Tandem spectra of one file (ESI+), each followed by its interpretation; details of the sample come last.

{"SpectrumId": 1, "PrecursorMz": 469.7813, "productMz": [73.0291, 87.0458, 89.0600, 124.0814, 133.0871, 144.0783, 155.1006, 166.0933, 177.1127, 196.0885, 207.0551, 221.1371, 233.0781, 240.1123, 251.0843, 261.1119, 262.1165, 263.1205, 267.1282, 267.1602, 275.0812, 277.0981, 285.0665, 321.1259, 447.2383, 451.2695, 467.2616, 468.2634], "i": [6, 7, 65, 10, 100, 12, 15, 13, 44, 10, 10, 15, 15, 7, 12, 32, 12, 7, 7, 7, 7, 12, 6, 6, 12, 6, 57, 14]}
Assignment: Fragments with one fitting formula: 89.0600 C4H9O2+, 73.0291 C3H5O2+. Commonly read as 89.0600 (polyethylene glycol unit), though other structures fit. No formula scored well. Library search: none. RT 230 s.

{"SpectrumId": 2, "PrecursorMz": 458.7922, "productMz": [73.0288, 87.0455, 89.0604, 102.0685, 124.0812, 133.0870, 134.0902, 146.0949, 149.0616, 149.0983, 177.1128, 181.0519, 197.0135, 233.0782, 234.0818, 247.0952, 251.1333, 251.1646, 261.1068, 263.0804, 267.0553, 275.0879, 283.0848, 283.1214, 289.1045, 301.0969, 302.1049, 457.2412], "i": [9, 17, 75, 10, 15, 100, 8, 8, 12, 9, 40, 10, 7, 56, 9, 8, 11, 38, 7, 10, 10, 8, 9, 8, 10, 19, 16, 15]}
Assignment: Fragments with one fitting formula: 89.0604 C4H9O2+, 73.0288 C3H5O2+. Commonly read as 89.0604 (polyethylene glycol unit), though other structures fit. No formula scored well. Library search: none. RT 229 s.

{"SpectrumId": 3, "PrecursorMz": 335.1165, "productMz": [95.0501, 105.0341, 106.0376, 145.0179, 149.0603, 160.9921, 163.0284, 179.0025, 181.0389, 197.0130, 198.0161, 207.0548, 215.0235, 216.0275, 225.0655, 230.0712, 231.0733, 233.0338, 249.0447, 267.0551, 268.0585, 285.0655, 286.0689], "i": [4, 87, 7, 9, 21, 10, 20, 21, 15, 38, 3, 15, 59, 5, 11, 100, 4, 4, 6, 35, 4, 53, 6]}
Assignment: Likely metal adduct ion. (p = 0.66). RT 223 s.

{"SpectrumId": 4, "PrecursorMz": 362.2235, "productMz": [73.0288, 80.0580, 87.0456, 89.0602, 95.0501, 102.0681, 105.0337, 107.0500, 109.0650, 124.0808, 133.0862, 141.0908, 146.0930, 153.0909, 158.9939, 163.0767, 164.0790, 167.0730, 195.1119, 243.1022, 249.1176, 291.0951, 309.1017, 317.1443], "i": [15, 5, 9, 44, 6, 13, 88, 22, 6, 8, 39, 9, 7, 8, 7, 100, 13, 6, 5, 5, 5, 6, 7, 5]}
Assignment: Fragments with one fitting formula: 133.0862 C6H13O3+, 109.0650 C7H9O+, 107.0500 C7H7O+, 89.0602 C4H9O2+, 73.0288 C3H5O2+. Commonly read as 133.0862 (polyethylene glycol unit), 89.0602 (polyethylene glycol unit), though other structures fit. No formula scored well. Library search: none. RT 216 s.

{"SpectrumId": 5, "PrecursorMz": 479.2291, "productMz": [107.0495, 108.0529, 121.0648, 131.0489, 133.0652, 145.0651, 147.0808, 149.0605, 157.0650, 161.0966, 173.0607, 187.1121, 188.1163, 281.1542, 282.1576], "i": [100, 8, 3, 3, 28, 5, 14, 7, 4, 7, 4, 31, 5, 15, 3], "ann": ["C7H7O+", "", "", "", "C9H9O+", "C10H9O+", "C10H11O+", "C9H9O2+", "C11H9O+", "C11H13O+", "C11H9O2+", "C13H15O+", "", "C19H21O2+", ""]}
Assignment: [M+H]+ of C25H34O9; a weak lead is OCC1OC(OC(CCc2ccc(O)cc2)CC(O)CCc2ccc(O)cc2)C(O)C(O)C1O or something close to it. Likely class: Diarylheptanoids. (p = 0.51). RT 218 s.
Ranked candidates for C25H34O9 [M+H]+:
0.32 OCC1OC(OC(CCc2ccc(O)cc2)CC(O)CCc2ccc(O)cc2)C(O)C(O)C1O
0.04 OCC1OC(OC(CCc2ccc(O)cc2)C(O)CCCc2ccc(O)cc2)C(O)C(O)C1O
0.64 none of these

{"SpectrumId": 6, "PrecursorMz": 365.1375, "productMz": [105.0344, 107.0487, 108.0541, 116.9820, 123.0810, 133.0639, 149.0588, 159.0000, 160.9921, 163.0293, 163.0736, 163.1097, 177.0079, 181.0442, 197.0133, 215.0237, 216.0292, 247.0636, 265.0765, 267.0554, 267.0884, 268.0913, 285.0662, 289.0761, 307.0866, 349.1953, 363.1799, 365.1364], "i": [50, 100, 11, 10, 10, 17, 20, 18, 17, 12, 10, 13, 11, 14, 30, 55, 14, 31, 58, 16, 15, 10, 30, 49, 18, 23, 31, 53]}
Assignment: Tentative composition C20H22NaO5+. This scan alone may not settle the call. Much of the strong signal is not assigned to this ion. RT 221 s.

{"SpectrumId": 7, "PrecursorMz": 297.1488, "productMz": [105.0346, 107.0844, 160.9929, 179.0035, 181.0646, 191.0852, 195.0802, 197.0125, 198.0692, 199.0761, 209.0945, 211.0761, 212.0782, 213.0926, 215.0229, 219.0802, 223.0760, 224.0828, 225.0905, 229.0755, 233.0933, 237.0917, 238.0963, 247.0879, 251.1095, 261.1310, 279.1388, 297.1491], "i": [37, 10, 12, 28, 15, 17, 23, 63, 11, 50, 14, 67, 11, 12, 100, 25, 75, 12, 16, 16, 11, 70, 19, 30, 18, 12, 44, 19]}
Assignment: Ion C19H21O3+, likely [M+H]+ of C19H20O3; structure open. RT 225 s.

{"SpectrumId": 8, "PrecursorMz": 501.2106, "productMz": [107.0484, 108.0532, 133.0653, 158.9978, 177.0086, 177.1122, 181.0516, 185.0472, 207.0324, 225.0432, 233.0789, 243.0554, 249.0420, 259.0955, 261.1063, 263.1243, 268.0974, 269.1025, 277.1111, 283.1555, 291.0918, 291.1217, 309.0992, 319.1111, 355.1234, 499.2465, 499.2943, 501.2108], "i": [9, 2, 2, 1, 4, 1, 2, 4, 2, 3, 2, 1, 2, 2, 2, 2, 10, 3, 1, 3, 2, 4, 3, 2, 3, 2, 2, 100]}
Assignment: Tentative composition C25H34NaO9+. This scan alone may not settle the call. RT 218 s.

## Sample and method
Species: Homo sapiens
Instrument: maXis
Preparation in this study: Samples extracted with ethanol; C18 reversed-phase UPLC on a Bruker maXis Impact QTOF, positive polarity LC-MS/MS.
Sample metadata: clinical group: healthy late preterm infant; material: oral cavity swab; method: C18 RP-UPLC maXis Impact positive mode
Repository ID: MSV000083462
